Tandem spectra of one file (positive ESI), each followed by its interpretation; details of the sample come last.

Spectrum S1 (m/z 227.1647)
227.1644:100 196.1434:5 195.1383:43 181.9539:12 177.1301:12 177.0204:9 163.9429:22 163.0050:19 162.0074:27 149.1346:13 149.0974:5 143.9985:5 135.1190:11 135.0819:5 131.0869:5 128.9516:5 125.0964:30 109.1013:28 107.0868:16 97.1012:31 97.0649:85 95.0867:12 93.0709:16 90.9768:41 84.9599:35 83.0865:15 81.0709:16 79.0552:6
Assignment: Ion formula probably C13H23O3+. A better scan would help confirm this. tR 218 s.
Peaks: 79.0552 C6H7+ | 81.0709 C6H9+ | 83.0865 C6H11+ | 93.0709 C7H9+ | 97.0649 C6H9O+ | 97.1012 C7H13+ | 109.1013 C8H13+ | 125.0964 C8H13O+ | 195.1383 C12H19O2+ loss of CH4O | 227.1644 C13H23O3+ precursor
Possible structures for C13H22O3 [M+H]+ (probability): Methyl dihydrojasmonate, CCCCCC1C(=O)CCC1CC(=O)OC (0.12) | other (0.88)

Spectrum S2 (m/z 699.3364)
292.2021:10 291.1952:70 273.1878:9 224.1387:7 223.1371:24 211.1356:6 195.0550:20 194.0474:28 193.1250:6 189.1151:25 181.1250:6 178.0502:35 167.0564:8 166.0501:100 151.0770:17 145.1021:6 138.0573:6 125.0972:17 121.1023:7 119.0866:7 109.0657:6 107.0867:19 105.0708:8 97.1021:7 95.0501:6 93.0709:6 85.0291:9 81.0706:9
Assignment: Low-mass fragments fit 145.1021 C11H13+, 109.0657 C7H9O+, 105.0708 C8H9+, 97.1021 C7H13+, 95.0501 C6H7O+, 85.0291 C4H5O2+, 81.0706 C6H9+. tR 243 s.

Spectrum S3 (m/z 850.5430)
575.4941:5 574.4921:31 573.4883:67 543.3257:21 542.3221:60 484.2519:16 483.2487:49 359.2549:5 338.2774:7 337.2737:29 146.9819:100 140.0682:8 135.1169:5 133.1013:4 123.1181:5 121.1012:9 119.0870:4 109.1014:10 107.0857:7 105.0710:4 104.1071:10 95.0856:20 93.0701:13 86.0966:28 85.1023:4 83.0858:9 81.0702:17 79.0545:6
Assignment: Ion formula probably C43H81NO13P+. Another ion of the same compound would help confirm this. tR 299 s.
Peaks: 79.0545 C6H7+ | 81.0702 C6H9+ | 83.0858 C6H11+ | 93.0701 C7H9+ | 95.0856 C7H11+ | 107.0857 C8H11+ | 109.1014 C8H13+ | 121.1012 C9H13+ | 133.1013 C10H13+ | 135.1169 C10H15+ | 337.2737 C21H37O3+ | 483.2487 C24H37NO9+• | 573.4883 C37H65O4+

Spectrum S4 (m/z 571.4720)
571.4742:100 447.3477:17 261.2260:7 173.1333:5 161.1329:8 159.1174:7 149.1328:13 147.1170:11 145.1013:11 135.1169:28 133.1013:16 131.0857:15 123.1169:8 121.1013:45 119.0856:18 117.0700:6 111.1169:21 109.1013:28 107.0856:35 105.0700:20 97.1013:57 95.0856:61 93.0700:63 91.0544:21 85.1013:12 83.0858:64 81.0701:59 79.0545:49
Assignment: Ion formula probably C37H63O4+. tR 305 s.
Peaks: 79.0545 C6H7+ | 81.0701 C6H9+ | 83.0858 C6H11+ | 85.1013 C6H13+ | 91.0544 C7H7+ | 93.0700 C7H9+ | 95.0856 C7H11+ | 97.1013 C7H13+ | 105.0700 C8H9+ | 107.0856 C8H11+ | 109.1013 C8H13+ | 111.1169 C8H15+ | 117.0700 C9H9+ | 119.0856 C9H11+ | 121.1013 C9H13+ | 123.1169 C9H15+ | 131.0857 C10H11+ | 133.1013 C10H13+ | 135.1169 C10H15+ | 145.1013 C11H13+ | 147.1170 C11H15+ | 149.1328 C11H17+ | 159.1174 C12H15+ | 161.1329 C12H17+ | 173.1333 C13H17+ | 447.3477 C28H47O4+ | 571.4742 C37H63O4+ precursor

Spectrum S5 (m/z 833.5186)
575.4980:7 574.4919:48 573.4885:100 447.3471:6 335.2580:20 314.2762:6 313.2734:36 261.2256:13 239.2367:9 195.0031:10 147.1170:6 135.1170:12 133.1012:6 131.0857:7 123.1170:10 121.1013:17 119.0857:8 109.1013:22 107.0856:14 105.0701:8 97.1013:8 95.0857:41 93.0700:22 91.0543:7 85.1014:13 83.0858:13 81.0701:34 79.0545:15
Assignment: Tentatively the lipid PI 34:3 (C43H77O13P, [M+H]+). tR 307 s.
Peaks: 79.0545 C6H7+ | 81.0701 C6H9+ | 83.0858 C6H11+ | 85.1014 C6H13+ | 91.0543 C7H7+ | 93.0700 C7H9+ | 95.0857 C7H11+ | 97.1013 C7H13+ | 105.0701 C8H9+ | 107.0856 C8H11+ | 109.1013 C8H13+ | 119.0857 C9H11+ | 121.1013 C9H13+ | 123.1170 C9H15+ | 131.0857 C10H11+ | 133.1012 C10H13+ | 135.1170 C10H15+ | 147.1170 C11H15+ | 239.2367 C16H31O+ | 313.2734 C19H37O3+ | 335.2580 C21H35O3+ | 447.3471 C28H47O4+ | 573.4885 C37H65O4+

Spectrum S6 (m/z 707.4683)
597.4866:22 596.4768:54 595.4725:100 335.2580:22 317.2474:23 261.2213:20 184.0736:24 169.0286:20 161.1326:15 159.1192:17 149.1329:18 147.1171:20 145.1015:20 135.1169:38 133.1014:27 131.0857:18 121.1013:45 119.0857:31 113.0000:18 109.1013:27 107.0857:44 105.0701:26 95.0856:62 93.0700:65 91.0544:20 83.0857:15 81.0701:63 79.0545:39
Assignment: [M+H]+ of C40H67O8P; a weak lead is CCC=CCC=CCC=CCCCCCCCC(=O)OCC(COP(=O)(O)OC)OC(=O)CCCCCCCC=CCC=CCC=CCC or something close to it. tR 323 s.
Peaks: 79.0545 C6H7+ | 81.0701 C6H9+ | 83.0857 C6H11+ | 91.0544 C7H7+ | 93.0700 C7H9+ | 95.0856 C7H11+ | 105.0701 C8H9+ | 107.0857 C8H11+ | 109.1013 C8H13+ | 113.0000 CH6O4P+ | 119.0857 C9H11+ | 121.1013 C9H13+ | 131.0857 C10H11+ | 133.1014 C10H13+ | 135.1169 C10H15+ | 145.1015 C11H13+ | 147.1171 C11H15+ | 149.1329 C11H17+ | 161.1326 C12H17+ | 184.0736 C9H12O4+• | 261.2213 C18H29O+ | 317.2474 C21H33O2+ | 335.2580 C21H35O3+ | 595.4725 C39H63O4+ | 597.4866 C39H65O4+
Possible structures for C40H67O8P [M+H]+ (probability): CCC=CCC=CCC=CCCCCCCCC(=O)OCC(COP(=O)(O)OC)OC(=O)CCCCCCCC=CCC=CCC=CCC (0.54) | CCC=CCC=CCC=CCCCCCCCCCC(=O)OC(COC(=O)CCCCCC=CCC=CCC=CCC)COP(=O)(O)OC (0.04) | CCC=CCC=CCC=CCC=CCCCCCC(=O)OC(COC(=O)CCCCCCCC=CCC=CCCCC)COP(=O)(O)OC (in silico) (0.04) | other (0.38)

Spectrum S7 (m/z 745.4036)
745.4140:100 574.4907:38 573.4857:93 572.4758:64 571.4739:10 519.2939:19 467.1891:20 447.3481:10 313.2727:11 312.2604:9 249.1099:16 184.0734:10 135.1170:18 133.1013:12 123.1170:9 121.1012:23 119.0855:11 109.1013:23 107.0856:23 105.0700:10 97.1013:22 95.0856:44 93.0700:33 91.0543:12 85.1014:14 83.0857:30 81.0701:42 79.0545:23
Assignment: Low-mass fragments fit 135.1170 C10H15+, 133.1013 C10H13+, 123.1170 C9H15+, 121.1012 C9H13+, 119.0855 C9H11+, 109.1013 C8H13+, 107.0856 C8H11+, 105.0700 C8H9+, 97.1013 C7H13+, 95.0856 C7H11+, 93.0700 C7H9+, 91.0543 C7H7+, 85.1014 C6H13+, 83.0857 C6H11+, 81.0701 C6H9+, 79.0545 C6H7+. tR 326 s.

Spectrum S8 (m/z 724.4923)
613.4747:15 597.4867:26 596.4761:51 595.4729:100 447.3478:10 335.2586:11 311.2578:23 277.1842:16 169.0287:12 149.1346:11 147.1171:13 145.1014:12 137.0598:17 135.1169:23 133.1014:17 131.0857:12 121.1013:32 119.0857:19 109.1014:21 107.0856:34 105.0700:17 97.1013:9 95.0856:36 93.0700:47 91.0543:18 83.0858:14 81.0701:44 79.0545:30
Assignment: Ion formula probably C40H71NO8P+. tR 329 s.
Peaks: 79.0545 C6H7+ | 81.0701 C6H9+ | 83.0858 C6H11+ | 91.0543 C7H7+ | 93.0700 C7H9+ | 95.0856 C7H11+ | 97.1013 C7H13+ | 105.0700 C8H9+ | 107.0856 C8H11+ | 109.1014 C8H13+ | 119.0857 C9H11+ | 121.1013 C9H13+ | 131.0857 C10H11+ | 133.1014 C10H13+ | 135.1169 C10H15+ | 137.0598 C8H9O2+ | 145.1014 C11H13+ | 147.1171 C11H15+ | 277.1842 C20H23N+• | 311.2578 C19H35O3+ | 335.2586 C21H35O3+ | 447.3478 C28H47O4+ | 597.4867 C39H65O4+ | 613.4747 C39H66O3P+

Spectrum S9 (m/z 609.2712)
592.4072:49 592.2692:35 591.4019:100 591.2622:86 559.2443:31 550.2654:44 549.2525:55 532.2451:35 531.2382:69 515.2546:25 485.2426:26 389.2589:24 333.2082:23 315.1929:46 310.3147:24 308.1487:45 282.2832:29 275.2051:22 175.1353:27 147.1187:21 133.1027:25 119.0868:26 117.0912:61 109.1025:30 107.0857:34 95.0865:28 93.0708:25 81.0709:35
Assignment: Ion formula probably C35H37N4O6+. tR 343 s.
Peaks: 81.0709 C6H9+ | 93.0708 C7H9+ | 95.0865 C7H11+ | 107.0857 C8H11+ | 117.0912 C6H13O2+ | 175.1353 C12H17N+• | 308.1487 C16H22NO5+ | 315.1929 C15H27N2O5+ | 515.2546 C31H35N2O5+ loss of C4H2N2O | 531.2382 C33H31N4O3+ loss of C2H6O3 | 532.2451 C30H34N3O6+ loss of C5H3N | 549.2525 C33H33N4O4+ loss of C2H4O2 | 591.2622 C35H35N4O5+ loss of H2O | 592.2692 C35H36N4O5+•

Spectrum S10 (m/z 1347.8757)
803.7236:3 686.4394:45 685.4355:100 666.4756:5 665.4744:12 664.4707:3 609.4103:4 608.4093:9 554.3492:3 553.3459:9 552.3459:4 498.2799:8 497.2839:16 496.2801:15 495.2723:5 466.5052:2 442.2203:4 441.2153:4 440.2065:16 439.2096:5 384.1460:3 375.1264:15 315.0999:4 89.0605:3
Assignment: Ion formula C84H126NaO8P2+; adduct and structure open. Another ion of the same compound would help confirm this. Much of the strong signal is not assigned to this ion. tR 357 s.

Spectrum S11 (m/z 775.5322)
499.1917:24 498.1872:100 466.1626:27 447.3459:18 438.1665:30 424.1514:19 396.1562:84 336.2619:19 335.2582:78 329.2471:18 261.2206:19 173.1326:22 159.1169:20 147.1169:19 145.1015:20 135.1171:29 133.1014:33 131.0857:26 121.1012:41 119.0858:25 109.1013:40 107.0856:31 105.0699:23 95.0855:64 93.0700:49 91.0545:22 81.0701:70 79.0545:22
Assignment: Low-mass fragments fit 173.1326 C13H17+, 159.1169 C12H15+, 147.1169 C11H15+, 145.1015 C11H13+, 135.1171 C10H15+, 133.1014 C10H13+, 131.0857 C10H11+, 121.1012 C9H13+, 119.0858 C9H11+, 109.1013 C8H13+, 107.0856 C8H11+, 105.0699 C8H9+, 95.0855 C7H11+, 93.0700 C7H9+, 91.0545 C7H7+, 81.0701 C6H9+, 79.0545 C6H7+. tR 373 s.

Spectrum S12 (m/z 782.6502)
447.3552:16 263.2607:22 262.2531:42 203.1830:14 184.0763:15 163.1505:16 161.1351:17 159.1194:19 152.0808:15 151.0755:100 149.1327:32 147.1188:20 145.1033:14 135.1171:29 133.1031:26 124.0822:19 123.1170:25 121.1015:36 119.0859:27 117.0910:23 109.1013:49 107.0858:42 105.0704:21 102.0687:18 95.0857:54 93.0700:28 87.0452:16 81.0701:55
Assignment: Ion formula probably C53H84NO3+. tR 390 s.
Peaks: 81.0701 C6H9+ | 93.0700 C7H9+ | 95.0857 C7H11+ | 105.0704 C8H9+ | 107.0858 C8H11+ | 109.1013 C8H13+ | 117.0910 C6H13O2+ | 119.0859 C9H11+ | 121.1015 C9H13+ | 123.1170 C9H15+ | 135.1171 C10H15+ | 149.1327 C11H17+ | 151.0755 C9H11O2+ | 184.0763 C12H10NO+ | 262.2531 C18H32N+

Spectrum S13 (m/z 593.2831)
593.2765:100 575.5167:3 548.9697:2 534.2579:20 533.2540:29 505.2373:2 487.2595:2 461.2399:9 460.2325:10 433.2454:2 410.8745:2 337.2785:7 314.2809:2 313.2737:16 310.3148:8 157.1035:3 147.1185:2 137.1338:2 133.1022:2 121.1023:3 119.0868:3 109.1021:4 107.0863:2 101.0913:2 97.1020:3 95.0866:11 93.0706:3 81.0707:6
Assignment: Precursor loses C5H8O4 to 461.2399. Low-mass fragments fit 109.1021 C8H13+, 107.0863 C8H11+, 97.1020 C7H13+, 93.0706 C7H9+, 81.0707 C6H9+. tR 414 s.

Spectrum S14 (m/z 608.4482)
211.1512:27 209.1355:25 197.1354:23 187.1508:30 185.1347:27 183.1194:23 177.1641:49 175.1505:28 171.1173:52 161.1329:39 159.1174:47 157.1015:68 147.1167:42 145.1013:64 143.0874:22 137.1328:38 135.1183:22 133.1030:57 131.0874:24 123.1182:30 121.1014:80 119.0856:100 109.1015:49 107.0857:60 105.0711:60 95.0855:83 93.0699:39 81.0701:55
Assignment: Ion formula probably C42H58NO2+. Another ion of the same compound would help confirm this. tR 417 s.
Peaks: 81.0701 C6H9+ | 93.0699 C7H9+ | 95.0855 C7H11+ | 107.0857 C8H11+ | 109.1015 C8H13+ | 119.0856 C9H11+ | 121.1014 C9H13+ | 137.1328 C10H17+ | 145.1013 C11H13+ | 147.1167 C11H15+ | 157.1015 C12H13+ | 159.1174 C12H15+ | 161.1329 C12H17+ | 171.1173 C13H15+ | 177.1641 C13H21+

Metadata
Organism or sample type: Zea mays
Instrument: Q-Exactive
Preparation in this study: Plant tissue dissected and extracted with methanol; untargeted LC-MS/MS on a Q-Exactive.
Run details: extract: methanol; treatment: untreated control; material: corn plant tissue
Title: Corn-Bacillus Interaction V
Keywords: Metabolomics, LC-MS/MS, Corn, Plant Microbe interaction
MassIVE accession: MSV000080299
